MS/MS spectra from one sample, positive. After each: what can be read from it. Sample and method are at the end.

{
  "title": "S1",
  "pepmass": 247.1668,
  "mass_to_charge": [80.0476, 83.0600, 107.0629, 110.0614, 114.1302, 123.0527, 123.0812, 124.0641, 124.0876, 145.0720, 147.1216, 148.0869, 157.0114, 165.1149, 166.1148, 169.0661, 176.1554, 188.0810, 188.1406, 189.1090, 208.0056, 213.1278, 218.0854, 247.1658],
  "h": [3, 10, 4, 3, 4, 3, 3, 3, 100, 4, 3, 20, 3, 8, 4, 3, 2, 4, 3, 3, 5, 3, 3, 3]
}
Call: Composition C12H19N6+; not identified further. A better scan would help confirm this. It comes off at 5.5 min.
Annotated peaks: 83.0600 C4H7N2+ (C8H12N4 lost) | 124.0876 C6H10N3+ (C6H9N3 lost) | 148.0869 C8H10N3+ (C4H9N3 lost) | 165.1149 C8H13N4+ (C4H6N2 lost) | 247.1658 precursor

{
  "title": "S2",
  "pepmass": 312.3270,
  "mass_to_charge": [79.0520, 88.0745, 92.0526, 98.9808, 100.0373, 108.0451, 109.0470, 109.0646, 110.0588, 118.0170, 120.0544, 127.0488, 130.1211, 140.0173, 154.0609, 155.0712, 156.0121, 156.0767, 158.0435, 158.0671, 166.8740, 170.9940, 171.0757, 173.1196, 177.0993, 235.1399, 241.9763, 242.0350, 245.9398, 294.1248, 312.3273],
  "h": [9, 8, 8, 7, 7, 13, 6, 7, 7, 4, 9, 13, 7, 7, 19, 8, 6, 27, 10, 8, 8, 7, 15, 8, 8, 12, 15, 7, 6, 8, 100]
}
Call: Ion formula probably C20H42NO+. A better scan would help confirm this. It comes off at 4.6 min.

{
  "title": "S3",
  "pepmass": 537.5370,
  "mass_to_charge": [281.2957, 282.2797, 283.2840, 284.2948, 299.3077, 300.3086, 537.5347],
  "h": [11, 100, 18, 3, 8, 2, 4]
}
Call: Tentatively N-[2-(hexadecanoylamino)ethyl]hexadecanamide, CCCCCCCCCCCCCCCC(=O)NCCNC(=O)CCCCCCCCCCCCCCC or a related isomer (C34H68N2O2, [M+H]+). Likely class: Fatty Acyls. It comes off at 5.5 min.
Annotated peaks: 281.2957 C18H37N2+ | 282.2797 C18H36NO+ | 299.3077 C18H39N2O+ | 537.5347 precursor
Structure candidates for C34H68N2O2 [M+H]+, most likely first: N-[2-(hexadecanoylamino)ethyl]hexadecanamide, CCCCCCCCCCCCCCCC(=O)NCCNC(=O)CCCCCCCCCCCCCCC (0.68) | something else (0.32)

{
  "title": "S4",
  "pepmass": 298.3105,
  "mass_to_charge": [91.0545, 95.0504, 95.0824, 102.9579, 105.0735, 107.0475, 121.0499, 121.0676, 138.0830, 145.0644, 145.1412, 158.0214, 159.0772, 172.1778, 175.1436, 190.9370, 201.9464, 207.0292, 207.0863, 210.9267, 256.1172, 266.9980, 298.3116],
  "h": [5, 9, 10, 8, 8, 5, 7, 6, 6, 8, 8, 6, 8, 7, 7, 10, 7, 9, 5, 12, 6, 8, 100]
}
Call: Ion formula probably C19H40NO+. It comes off at 4.6 min.

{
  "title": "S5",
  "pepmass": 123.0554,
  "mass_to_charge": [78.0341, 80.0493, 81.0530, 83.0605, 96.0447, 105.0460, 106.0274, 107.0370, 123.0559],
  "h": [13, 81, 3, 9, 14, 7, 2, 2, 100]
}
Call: Likely Nicotinamide, NC(=O)c1cccnc1 (C6H6N2O, [M+H]+). Likely class: Pyridines and derivatives. It comes off at 5.3 min.
Annotated peaks: 78.0341 C5H4N+ (CH3NO lost) | 80.0493 C5H6N+ (HNCO lost) | 96.0447 C5H6NO+ (HCN lost) | 105.0460 C6H5N2+ (H2O lost) | 123.0559 precursor
Structure candidates for C6H6N2O [M+H]+, most likely first: Nicotinamide, NC(=O)c1cccnc1 (0.89) | something else (0.11)

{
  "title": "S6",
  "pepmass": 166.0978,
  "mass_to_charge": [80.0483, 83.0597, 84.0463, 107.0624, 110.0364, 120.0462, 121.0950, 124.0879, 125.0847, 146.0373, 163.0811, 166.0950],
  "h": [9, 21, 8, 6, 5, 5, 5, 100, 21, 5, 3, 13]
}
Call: C8H12N3O+; most likely C8H11N3O as [M+H]+. No structure assigned. A better scan would help confirm this. It comes off at 5.0 min.
Annotated peaks: 80.0483 C5H6N+ (C3H6N2O lost) | 83.0597 C4H7N2+ (C4H5NO lost) | 110.0364 C4H4N3O+ (C4H8 lost) | 120.0462 C7H6NO+ (CH6N2 lost) | 124.0879 C6H10N3+ (C2H2O lost)

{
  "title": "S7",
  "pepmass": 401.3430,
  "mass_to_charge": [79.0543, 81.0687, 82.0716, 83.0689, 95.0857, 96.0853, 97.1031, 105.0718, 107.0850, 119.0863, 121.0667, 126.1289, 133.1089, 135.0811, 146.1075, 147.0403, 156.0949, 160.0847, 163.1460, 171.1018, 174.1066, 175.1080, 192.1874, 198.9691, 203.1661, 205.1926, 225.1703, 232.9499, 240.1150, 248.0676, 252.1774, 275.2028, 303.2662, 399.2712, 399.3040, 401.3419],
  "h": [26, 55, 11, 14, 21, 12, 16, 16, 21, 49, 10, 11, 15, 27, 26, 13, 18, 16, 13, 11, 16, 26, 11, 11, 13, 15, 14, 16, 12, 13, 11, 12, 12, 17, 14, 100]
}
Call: Ion formula probably C27H45O2+. Some main peaks are unassigned, so the spectrum may be mixed. It comes off at 4.4 min.

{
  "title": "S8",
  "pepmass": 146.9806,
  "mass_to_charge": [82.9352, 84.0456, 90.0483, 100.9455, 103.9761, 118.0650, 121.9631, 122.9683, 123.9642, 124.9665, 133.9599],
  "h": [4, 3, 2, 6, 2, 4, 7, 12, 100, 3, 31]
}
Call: Reads as inorganic or metal-containing ion. It comes off at 5.5 min.

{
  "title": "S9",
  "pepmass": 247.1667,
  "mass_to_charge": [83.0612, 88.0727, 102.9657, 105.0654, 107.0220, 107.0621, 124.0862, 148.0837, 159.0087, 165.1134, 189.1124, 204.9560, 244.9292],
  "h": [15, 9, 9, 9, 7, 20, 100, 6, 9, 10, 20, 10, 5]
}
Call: Ion formula probably C12H19N6+. It comes off at 4.4 min.
Annotated peaks: 83.0612 C4H7N2+ (C8H12N4 lost) | 107.0621 C6H7N2+ (C6H12N4 lost) | 124.0862 C6H10N3+ (C6H9N3 lost) | 165.1134 C8H13N4+ (C4H6N2 lost) | 189.1124 C10H13N4+ (C2H6N2 lost)

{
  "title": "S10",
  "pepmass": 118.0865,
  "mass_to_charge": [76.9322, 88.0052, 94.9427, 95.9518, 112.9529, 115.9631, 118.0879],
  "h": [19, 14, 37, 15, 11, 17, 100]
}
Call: Ion formula probably C5H12NO2+. A better scan would help confirm this. Some main peaks are unassigned, so the spectrum may be mixed. It comes off at 4.7 min.

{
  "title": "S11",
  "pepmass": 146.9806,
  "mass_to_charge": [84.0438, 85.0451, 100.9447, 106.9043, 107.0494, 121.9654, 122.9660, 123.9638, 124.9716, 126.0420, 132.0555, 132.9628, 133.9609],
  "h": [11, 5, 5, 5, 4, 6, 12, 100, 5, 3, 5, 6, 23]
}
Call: Reads as inorganic or metal-containing ion. It comes off at 4.9 min.

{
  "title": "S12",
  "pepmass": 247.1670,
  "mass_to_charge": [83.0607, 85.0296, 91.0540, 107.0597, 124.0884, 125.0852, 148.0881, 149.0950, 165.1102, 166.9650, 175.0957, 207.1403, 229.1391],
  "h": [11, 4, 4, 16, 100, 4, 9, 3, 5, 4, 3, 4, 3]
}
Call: Ion formula probably C12H19N6+. It comes off at 4.9 min.
Annotated peaks: 83.0607 C4H7N2+ (C8H12N4 lost) | 107.0597 C6H7N2+ (C6H12N4 lost) | 124.0884 C6H10N3+ (C6H9N3 lost) | 148.0881 C8H10N3+ (C4H9N3 lost)

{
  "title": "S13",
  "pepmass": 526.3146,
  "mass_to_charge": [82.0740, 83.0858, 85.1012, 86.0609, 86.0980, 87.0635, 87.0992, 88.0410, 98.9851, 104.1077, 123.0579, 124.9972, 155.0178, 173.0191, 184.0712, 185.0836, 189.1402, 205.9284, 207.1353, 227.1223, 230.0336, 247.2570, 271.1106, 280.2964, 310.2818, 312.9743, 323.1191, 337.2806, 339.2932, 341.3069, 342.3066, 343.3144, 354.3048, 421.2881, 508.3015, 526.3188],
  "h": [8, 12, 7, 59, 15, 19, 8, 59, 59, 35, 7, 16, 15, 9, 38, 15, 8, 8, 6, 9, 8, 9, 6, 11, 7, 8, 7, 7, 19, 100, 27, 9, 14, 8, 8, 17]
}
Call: Tentatively the lipid LPS 18:0 (C24H48NO9P, [M+H]+). It comes off at 4.6 min.
Annotated peaks: 83.0858 C6H11+ | 85.1012 C6H13+ | 86.0609 C4H8NO+ | 86.0980 C5H12N+ | 88.0410 C3H6NO2+ | 98.9851 H4O4P+ | 104.1077 C5H14NO+ | 339.2932 C21H39O3+ (C3H10NO6P lost) | 341.3069 C21H41O3+ (C3H8NO6P lost) | 508.3015 C24H47NO8P+ (H2O lost) | 526.3188 precursor

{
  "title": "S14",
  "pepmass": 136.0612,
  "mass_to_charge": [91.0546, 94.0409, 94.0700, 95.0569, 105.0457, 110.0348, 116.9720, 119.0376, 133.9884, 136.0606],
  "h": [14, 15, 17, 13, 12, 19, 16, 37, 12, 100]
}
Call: Ion formula probably C5H6N5+. It comes off at 4.5 min.

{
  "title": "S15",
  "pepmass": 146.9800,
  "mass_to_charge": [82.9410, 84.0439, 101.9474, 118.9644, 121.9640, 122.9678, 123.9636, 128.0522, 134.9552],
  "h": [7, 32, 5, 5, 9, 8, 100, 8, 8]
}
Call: Reads as inorganic or metal-containing ion. It comes off at 4.4 min.

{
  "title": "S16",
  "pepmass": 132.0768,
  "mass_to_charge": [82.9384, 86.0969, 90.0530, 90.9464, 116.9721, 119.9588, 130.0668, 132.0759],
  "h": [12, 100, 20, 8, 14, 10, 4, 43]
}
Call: Composition C4H10N3O2+; not identified further. A better scan would help confirm this. Some main peaks are unassigned, so the spectrum may be mixed. It comes off at 5.0 min.

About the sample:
Organism: Mus musculus
MS platform: maXis
Preparation in this study: Two-step extraction: 50% methanol then 3:1 dichloromethane:methanol. Kinetex C8 50x2.1 mm column, water and acetonitrile with 0.1% formic acid, maXis QTOF mass spectrometer.
Sample metadata: material: heart tissue; health: uninfected control
Data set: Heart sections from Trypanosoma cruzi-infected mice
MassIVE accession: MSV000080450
